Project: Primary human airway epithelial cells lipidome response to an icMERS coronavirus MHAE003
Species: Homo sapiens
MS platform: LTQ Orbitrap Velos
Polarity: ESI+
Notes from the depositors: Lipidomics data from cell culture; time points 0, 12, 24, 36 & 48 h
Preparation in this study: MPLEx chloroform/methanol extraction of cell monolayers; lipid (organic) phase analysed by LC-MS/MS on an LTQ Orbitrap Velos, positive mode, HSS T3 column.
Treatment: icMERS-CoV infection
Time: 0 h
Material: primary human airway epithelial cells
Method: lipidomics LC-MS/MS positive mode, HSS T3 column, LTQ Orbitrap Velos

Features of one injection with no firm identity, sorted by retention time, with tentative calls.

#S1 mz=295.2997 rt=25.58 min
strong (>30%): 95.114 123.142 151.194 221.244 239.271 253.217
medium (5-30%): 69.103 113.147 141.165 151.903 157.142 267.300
Ion formula probably C20H39O+. A better scan would help confirm this. Some main peaks are unassigned, so the spectrum may be mixed.

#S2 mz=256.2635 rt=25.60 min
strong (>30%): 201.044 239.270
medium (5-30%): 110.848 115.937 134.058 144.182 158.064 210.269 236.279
Ion formula probably C16H34NO+. A better scan would help confirm this. Some main peaks are unassigned, so the spectrum may be mixed.

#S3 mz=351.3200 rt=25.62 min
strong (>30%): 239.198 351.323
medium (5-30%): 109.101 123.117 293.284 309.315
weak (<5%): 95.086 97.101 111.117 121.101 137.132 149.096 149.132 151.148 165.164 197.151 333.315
Small ions: 151.148 C11H19+, 137.132 C10H17+, 123.117 C9H15+, 111.117 C8H15+, 109.101 C8H13+, 97.101 C7H13+, 95.086 C7H11+. Formula: undetermined. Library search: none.

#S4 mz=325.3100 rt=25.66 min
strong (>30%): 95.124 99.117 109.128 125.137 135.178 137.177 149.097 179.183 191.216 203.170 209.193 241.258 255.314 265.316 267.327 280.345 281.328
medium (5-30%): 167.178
Composition C21H41O2+; not identified further. A better scan would help confirm this. Some main peaks are unassigned, so the spectrum may be mixed.

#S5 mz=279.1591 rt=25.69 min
strong (>30%): 149.023 [C8H5O3+]
weak (<5%): 109.101
Tentatively Dibutyl phthalate, CCCCOC(=O)c1ccccc1C(=O)OCCCC or a related isomer (C16H22O4, [M+H]+). Class: Benzene and substituted derivatives.
Chance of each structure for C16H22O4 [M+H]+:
Dibutyl phthalate, CCCCOC(=O)c1ccccc1C(=O)OCCCC (0.51)
Diisobutyl phthalate, CC(C)COC(=O)c1ccccc1C(=O)OCC(C)C (0.07)
MEHP, CCCCC(CC)COC(=O)c1ccccc1C(=O)O (0.05)
other (0.37)

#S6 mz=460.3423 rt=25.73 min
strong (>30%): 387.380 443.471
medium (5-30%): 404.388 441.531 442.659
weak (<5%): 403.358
Composition C28H46NO4+; not identified further. A better scan would help confirm this. Some main peaks are unassigned, so the spectrum may be mixed.

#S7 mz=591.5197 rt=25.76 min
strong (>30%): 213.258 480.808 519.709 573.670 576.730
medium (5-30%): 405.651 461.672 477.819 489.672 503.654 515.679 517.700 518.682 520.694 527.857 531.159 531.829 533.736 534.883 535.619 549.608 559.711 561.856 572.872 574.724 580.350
Reads as inorganic or metal-containing ion. A better scan would help confirm this.

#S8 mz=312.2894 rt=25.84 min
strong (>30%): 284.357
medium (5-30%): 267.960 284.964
Composition C19H38NO2+; not identified further. Some main peaks are unassigned, so the spectrum may be mixed.

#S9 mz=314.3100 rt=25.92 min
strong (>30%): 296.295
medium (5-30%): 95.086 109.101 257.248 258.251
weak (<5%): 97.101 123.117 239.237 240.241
Small ions: 109.101 C8H13+, 95.086 C7H11+. Formula: undetermined. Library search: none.

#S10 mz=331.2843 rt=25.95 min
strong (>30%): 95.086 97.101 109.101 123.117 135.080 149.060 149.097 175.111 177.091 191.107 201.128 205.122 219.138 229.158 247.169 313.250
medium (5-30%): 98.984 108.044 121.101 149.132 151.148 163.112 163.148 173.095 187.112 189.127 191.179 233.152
C19H39O4+; most likely C19H38O4 as [M+H]+. No structure assigned.

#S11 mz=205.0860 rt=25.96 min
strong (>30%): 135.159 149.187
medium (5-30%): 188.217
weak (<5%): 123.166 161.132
Ion formula probably C12H13O3+. A better scan would help confirm this. Some main peaks are unassigned, so the spectrum may be mixed.

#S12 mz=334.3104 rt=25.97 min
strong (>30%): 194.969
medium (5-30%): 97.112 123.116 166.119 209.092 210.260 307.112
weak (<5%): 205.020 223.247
Ion formula probably C22H40NO+. Some main peaks are unassigned, so the spectrum may be mixed.

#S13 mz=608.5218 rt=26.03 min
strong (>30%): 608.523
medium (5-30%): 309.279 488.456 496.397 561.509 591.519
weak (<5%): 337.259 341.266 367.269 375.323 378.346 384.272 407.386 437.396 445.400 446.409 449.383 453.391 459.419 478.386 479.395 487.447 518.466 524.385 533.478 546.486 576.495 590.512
Reads as inorganic or metal-containing ion. A better scan would help confirm this.

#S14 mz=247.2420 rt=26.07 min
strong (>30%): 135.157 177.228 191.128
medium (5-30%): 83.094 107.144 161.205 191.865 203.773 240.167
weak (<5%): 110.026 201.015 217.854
Composition C18H31+; not identified further. A better scan would help confirm this. Some main peaks are unassigned, so the spectrum may be mixed.

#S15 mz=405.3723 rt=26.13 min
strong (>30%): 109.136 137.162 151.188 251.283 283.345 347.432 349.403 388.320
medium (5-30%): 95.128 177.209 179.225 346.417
Ion formula probably C27H49O2+. A better scan would help confirm this. Some main peaks are unassigned, so the spectrum may be mixed.

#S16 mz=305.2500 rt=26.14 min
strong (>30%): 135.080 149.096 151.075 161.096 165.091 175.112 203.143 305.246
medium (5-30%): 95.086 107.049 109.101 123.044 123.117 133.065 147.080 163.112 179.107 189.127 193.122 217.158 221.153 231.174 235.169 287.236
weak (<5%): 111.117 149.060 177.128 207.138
Small ions: 123.044 C7H7O2+, 95.086 C7H11+. Formula: undetermined. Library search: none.

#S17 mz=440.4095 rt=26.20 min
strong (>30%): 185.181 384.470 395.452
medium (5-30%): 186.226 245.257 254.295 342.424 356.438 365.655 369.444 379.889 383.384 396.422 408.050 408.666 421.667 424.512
Ion formula probably C27H54NO3+. A better scan would help confirm this.

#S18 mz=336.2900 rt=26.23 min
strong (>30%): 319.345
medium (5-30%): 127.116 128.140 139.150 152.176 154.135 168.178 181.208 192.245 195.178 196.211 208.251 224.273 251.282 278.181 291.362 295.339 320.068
Ion formula probably C21H38NO2+.

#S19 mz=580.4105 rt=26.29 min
strong (>30%): 440.291 [C26H38N3O3+] 496.353 [C30H46N3O3+]
medium (5-30%): 291.194 [C18H27O3+] 301.212 [C15H29N2O4+] 375.252 [C23H35O4+] 376.260 [C21H34N3O3+] 412.296 [C25H38N3O2+] 524.349 [C31H46N3O4+] 580.411 [C35H54N3O4+ (precursor)]
weak (<5%): 149.096 356.233 [C21H30N3O2+]
Ion formula probably C35H54N3O4+.
